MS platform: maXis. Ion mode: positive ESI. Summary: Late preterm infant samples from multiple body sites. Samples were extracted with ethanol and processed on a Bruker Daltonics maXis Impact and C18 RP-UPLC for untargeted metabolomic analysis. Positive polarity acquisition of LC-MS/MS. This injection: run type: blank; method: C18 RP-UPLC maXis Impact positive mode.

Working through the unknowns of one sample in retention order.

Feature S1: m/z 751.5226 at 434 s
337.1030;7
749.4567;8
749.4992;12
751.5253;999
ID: The ion is C37H76NaO13+. Another ion of the same compound would help confirm this.

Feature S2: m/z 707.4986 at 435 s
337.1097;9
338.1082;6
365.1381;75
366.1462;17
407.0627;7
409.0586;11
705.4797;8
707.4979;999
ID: Best ion formula, uncertain: C35H72NaO12+. Another ion of the same compound would help confirm this.

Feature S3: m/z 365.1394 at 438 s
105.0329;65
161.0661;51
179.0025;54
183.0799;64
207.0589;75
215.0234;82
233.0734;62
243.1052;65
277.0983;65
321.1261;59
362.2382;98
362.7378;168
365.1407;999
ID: Best ion formula, uncertain: C20H22NaO5+. Another ion of the same compound would help confirm this.

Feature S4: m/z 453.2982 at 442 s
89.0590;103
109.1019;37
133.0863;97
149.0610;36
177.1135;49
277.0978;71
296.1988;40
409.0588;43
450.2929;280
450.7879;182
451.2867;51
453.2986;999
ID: Best ion formula, uncertain: C27H42NaO4+. Another ion of the same compound would help confirm this.

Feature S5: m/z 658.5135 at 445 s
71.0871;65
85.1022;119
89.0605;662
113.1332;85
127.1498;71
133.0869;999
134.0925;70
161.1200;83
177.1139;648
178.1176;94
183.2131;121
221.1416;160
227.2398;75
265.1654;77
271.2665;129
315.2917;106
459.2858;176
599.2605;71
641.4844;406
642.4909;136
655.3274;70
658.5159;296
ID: Tentatively C13-Alcohol-10-ethoxylate, CCCCCCCCCCCCCOCCOCCOCCOCCOCCOCCOCCOCCOCCOCCO or a related isomer (C33H68O11, [M+NH4]+). Class: Organooxygen compounds. Confidence 0.52.
Structure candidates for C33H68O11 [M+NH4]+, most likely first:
- C13-Alcohol-10-ethoxylate, CCCCCCCCCCCCCOCCOCCOCCOCCOCCOCCOCCOCCOCCOCCO 40%
- CC(C)CCCCCCCCCCOCCOCCOCCOCCOCCOCCOCCOCCOCCOCCO 7%
- something else 53%
Fragment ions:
- 658.5159 C33H72NO11+ precursor
- 641.4844 C33H69O11+
- 459.2858 C20H43O11+
- 315.2917 C19H39O3+
- 271.2665 C17H35O2+
- 265.1654 C12H25O6+
- 227.2398 C15H31O+
- 183.2131 C13H27+
- 177.1139 C8H17O4+
- 133.0869 C6H13O3+
- 127.1498 C9H19+
- 113.1332 C8H17+
- 89.0605 C4H9O2+
- 85.1022 C6H13+
- 71.0871 C5H11+

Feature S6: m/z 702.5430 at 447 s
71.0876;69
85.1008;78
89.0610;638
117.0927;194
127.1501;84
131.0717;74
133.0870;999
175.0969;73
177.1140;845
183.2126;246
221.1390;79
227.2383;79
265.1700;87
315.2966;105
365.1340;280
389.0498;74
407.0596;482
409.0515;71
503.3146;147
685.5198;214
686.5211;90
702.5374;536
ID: Best ion formula, uncertain: C35H76NO12+. Confidence 0.63.
Structure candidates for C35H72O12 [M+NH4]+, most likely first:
- CCCCCCCCCCCCCOCCOCCOCCOCCOCCOCCOCCOCCOCCOCCOCCO 34%
- CC(C)CCCCCCCCCCOCCOCCOCCOCCOCCOCCOCCOCCOCCOCCOCCO 4%
- something else 62%
Fragment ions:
- 702.5374 C35H76NO12+ precursor
- 227.2383 C15H31O+
- 221.1390 C10H21O5+
- 183.2126 C13H27+
- 177.1140 C8H17O4+
- 175.0969 C8H15O4+
- 133.0870 C6H13O3+
- 131.0717 C6H11O3+
- 127.1501 C9H19+
- 117.0927 C6H13O2+
- 89.0610 C4H9O2+
- 85.1008 C6H13+

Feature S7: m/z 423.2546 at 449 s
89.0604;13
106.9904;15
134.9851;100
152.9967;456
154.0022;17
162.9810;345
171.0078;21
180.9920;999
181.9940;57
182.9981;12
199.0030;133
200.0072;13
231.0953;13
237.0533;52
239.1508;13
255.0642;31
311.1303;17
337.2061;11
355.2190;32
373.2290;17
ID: Tentatively dibutyl 2-dibutoxyphosphorylbutanedioate, CCCCOC(=O)CC(C(=O)OCCCC)P(=O)(OCCCC)OCCCC (C20H39O7P, [M+H]+). This scan alone may not settle the call. Confidence 0.53.
Structure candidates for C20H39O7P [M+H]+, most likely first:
- dibutyl 2-dibutoxyphosphorylbutanedioate, CCCCOC(=O)CC(C(=O)OCCCC)P(=O)(OCCCC)OCCCC 53%
- something else 47%
Fragment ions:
- 237.0533 C8H14O6P+
- 180.9920 C4H6O6P+
- 162.9810 C4H4O5P+
- 152.9967 C3H6O5P+
- 134.9851 C3H4O4P+

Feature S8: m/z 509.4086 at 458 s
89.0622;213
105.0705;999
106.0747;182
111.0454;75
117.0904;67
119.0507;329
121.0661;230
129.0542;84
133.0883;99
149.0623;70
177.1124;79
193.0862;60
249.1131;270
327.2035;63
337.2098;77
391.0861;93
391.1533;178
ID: Ion C27H57O8+, likely [M+H]+ of C27H56O8; structure open. Class: Organooxygen compounds. This scan alone may not settle the call. Confidence 0.84.
Structure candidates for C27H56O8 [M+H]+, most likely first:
- CCCCCCCCCCCCCOCCOCCOCCOCCOCCOCCOCCO 10%
- CC(C)CCCCCCCCCCOCCOCCOCCOCCOCCOCCOCCO 8%
- something else 82%
Fragment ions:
- 327.2035 C14H31O8+
- 193.0862 C11H13O3+
- 129.0542 C6H9O3+
- 121.0661 C8H9O+
- 119.0507 C8H7O+
- 117.0904 C6H13O2+
- 111.0454 C6H7O2+
- 105.0705 C8H9+
